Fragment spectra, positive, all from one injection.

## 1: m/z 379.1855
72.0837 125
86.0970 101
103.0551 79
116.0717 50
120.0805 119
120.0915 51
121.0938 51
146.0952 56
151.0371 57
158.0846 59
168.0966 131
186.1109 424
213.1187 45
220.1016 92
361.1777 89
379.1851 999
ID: Precursor loses H2O to 361.1777. Fragments with one fitting formula: 120.0805 C8H10N+, 116.0717 C5H10NO2+, 103.0551 C8H7+, 86.0970 C5H12N+. Eluted at 14.8 min.

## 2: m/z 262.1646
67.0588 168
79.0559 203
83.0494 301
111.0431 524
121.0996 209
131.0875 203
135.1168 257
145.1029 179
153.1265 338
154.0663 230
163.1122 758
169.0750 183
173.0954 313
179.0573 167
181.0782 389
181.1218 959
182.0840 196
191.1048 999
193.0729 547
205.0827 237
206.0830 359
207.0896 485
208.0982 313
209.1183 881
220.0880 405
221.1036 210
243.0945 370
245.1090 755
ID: The ion is C12H24NO5+. Eluted at 14.8 min.

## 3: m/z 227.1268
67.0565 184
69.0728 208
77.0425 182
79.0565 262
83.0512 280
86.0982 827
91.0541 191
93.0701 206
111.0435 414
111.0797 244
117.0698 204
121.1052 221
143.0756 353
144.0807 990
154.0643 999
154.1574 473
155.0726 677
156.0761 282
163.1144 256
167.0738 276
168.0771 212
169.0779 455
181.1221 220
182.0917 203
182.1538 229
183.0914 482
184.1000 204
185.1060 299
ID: Precursor loses CH2O2 to 181.1221. Fragments with one fitting formula: 144.0807 C10H10N+, 93.0701 C7H9+, 91.0541 C7H7+. Eluted at 14.8 min.

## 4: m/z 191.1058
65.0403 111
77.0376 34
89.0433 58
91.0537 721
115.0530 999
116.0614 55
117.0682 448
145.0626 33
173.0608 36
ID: The ion is C12H15O2+. Another ion of the same compound would help confirm this. Eluted at 14.8 min.

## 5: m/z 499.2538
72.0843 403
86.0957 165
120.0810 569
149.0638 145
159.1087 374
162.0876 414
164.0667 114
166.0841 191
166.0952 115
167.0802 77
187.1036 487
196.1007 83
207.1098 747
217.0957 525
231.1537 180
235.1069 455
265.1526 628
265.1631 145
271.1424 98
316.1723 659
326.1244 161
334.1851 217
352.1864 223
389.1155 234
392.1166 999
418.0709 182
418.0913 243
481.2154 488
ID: Tentative composition C26H35N4O6+. Eluted at 14.8 min.
Annotated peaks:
352.1864: C17H26N3O5+ (loss of C9H9NO)
326.1244: C13H18N4O6+•
316.1723: C22H22NO+ (loss of C4H13N3O5)
235.1069: C12H15N2O3+
207.1098: C6H15N4O4+
164.0667: C4H10N3O4+
162.0876: C5H12N3O3+
120.0810: C8H10N+
86.0957: C5H12N+

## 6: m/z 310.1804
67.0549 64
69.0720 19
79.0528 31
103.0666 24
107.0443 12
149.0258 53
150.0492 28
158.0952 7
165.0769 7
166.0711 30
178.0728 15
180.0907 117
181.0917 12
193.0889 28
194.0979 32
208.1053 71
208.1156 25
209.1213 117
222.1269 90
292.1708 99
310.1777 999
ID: Precursor loses H2O to 292.1708. Fragments with one fitting formula: 67.0549 C5H7+. Eluted at 14.8 min.

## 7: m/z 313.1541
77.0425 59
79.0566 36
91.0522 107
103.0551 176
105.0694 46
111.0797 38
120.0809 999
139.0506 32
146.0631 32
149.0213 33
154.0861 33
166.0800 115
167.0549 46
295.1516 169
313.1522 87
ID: Tentatively Phe-Phe, NC(Cc1ccccc1)C(=O)NC(Cc1ccccc1)C(=O)O or a related isomer (C18H20N2O3, [M+H]+). Class: Carboxylic acids and derivatives. Eluted at 14.8 min.
Annotated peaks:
313.1522: precursor
120.0809: C8H10N+ (loss of C10H11NO3)
105.0694: C8H9+
103.0551: C8H7+
Ranked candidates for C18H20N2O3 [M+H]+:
55% Phe-Phe, NC(Cc1ccccc1)C(=O)NC(Cc1ccccc1)C(=O)O
45% other

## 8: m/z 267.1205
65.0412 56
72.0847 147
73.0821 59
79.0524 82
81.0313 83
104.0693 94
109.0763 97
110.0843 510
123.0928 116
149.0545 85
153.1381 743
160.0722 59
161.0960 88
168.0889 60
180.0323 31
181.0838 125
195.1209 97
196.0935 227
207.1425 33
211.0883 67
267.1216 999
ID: The ion is C12H20NaO5+. Another ion of the same compound would help confirm this. Eluted at 14.8 min.

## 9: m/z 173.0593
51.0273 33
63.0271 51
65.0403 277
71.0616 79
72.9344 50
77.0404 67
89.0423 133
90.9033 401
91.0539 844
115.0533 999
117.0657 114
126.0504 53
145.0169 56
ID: The ion is C11H9O2+. Another ion of the same compound would help confirm this. Eluted at 14.9 min.

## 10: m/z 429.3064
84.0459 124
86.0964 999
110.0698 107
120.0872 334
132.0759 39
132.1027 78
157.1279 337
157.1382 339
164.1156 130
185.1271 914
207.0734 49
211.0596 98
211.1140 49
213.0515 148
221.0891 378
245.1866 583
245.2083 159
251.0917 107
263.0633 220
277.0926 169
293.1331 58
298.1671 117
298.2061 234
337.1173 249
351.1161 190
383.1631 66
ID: Tentative composition C21H41N4O5+. Eluted at 14.8 min.

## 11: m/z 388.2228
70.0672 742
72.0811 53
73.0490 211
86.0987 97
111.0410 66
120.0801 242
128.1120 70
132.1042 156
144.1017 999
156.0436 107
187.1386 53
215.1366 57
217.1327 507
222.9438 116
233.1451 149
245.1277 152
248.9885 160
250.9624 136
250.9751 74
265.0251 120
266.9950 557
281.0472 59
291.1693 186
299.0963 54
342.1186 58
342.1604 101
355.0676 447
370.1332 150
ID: Ion C21H30N3O4+, likely [M+H]+ of C21H29N3O4; structure open. Eluted at 14.8 min.

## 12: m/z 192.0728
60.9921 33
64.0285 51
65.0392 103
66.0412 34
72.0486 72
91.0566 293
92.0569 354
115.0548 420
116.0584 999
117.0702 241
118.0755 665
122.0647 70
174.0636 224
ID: The ion is C11H11O3+. The selected precursor is its M+1 isotope peak. Eluted at 14.9 min.

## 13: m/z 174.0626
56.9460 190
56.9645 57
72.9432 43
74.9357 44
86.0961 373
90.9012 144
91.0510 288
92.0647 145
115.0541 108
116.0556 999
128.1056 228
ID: No annotation. Eluted at 14.9 min.

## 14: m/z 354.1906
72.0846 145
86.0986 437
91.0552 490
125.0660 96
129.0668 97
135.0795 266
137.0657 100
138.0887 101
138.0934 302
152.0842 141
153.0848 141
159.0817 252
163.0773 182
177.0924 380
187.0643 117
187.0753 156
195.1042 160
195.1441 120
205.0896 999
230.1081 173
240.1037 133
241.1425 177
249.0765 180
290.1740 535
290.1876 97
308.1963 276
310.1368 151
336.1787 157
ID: Precursor loses CH2O2 + H2O to 290.1740. Fragments with one fitting formula: 91.0552 C7H7+. Eluted at 14.9 min.

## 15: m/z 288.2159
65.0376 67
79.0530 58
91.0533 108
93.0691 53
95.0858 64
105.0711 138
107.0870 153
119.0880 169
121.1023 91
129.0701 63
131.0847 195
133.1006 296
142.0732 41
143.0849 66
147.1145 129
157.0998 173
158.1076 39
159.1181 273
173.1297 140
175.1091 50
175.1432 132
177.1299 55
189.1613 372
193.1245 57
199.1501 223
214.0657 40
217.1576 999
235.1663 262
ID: Fragments with one fitting formula: 95.0858 C7H11+. Eluted at 14.9 min.

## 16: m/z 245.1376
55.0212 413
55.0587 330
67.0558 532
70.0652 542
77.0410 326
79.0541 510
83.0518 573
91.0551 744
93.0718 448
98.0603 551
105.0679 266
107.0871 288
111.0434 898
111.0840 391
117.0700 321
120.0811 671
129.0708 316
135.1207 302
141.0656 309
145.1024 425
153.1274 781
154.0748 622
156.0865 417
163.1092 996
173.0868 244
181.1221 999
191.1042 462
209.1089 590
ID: Precursor loses CH2O2 + H2O to 181.1221, C3H9NO2 to 154.0748. Fragments with one fitting formula: 145.1024 C11H13+, 129.0708 C10H9+, 120.0811 C8H10N+, 117.0700 C9H9+, 91.0551 C7H7+, 79.0541 C6H7+, 70.0652 C4H8N+. Eluted at 14.8 min.

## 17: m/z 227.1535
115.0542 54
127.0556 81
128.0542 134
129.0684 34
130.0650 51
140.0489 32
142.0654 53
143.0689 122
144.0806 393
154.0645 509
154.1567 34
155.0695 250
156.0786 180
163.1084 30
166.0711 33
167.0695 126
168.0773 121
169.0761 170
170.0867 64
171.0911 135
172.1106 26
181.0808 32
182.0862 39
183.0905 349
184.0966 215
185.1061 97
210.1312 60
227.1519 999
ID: Precursor loses C3H6 to 185.1061, C4H8 to 171.0911. Fragments with one fitting formula: 144.0806 C10H10N+, 142.0654 C10H8N+, 130.0650 C9H8N+, 115.0542 C9H7+. Eluted at 14.9 min.

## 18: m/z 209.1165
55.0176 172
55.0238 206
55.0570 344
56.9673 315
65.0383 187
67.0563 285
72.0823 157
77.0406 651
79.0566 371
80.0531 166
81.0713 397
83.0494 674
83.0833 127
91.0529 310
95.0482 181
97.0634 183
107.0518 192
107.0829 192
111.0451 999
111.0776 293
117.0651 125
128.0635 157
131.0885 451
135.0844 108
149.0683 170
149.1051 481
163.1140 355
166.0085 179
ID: The ion is C12H17O3+. Much of the strong signal is not assigned to this ion. Eluted at 14.8 min.

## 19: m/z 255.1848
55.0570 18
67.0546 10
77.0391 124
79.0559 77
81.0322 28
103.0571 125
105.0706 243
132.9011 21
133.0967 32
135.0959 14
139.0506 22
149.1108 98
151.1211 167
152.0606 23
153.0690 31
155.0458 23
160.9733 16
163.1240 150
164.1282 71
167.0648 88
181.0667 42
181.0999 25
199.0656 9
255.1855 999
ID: Fragments with one fitting formula: 105.0706 C8H9+, 77.0391 C6H5+. Eluted at 14.8 min.

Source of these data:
Source given for the study: vinegar
Instrument: Agilent 5977B,  TripleTOF5600
Material: commercial vinegar
Study: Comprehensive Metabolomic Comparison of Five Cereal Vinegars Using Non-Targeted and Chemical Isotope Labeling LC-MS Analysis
